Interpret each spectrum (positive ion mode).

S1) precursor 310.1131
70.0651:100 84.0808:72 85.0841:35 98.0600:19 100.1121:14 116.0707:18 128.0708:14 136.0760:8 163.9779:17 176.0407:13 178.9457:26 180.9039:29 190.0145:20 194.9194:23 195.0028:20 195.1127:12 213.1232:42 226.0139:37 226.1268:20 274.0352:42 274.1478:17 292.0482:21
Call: Composition C11H20NO9+; not identified further. A better scan would help confirm this. RT 0.2 min.

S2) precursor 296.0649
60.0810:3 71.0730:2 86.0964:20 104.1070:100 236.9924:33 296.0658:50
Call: [M+K]+ of C8H20NO6P, probably Glycero-3-phosphocholine, C[N+](C)(C)CCOP(=O)([O-])OCC(O)CO. Confidence 0.87. RT 0.3 min.
Peak formulas, by exact mass: 86.0964 = C5H12N+; 104.1070 = C5H14NO+ choline; 236.9924 = C5H11KO6P+ from *CCOP(=O)([O-])OCC(O)CO; 296.0658 = precursor
Candidates for C8H20NO6P [M+K]+, with the chance of each: Glycero-3-phosphocholine, C[N+](C)(C)CCOP(=O)([O-])OCC(O)CO (87%); something else (13%)

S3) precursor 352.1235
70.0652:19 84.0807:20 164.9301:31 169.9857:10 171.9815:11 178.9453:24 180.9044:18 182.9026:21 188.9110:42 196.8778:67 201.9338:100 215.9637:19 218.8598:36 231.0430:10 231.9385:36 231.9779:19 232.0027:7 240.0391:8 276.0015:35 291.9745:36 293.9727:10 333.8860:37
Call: Composition C13H22NO10+; not identified further. A better scan would help confirm this. Much of the strong signal is not assigned to this ion. RT 0.2 min.

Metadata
Sample origin: Mus musculus
Mass spectrometer: Q Exactive
Material: small intestine tissue
Treatment: Trypanosoma cruzi infection
Setting: ileum
Distance from anus: 15 cm
Health: Chagas disease
Method: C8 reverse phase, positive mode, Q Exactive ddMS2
Time: 12 days post infection
Title: Mice GIMap Small-Intestine Positive
MassIVE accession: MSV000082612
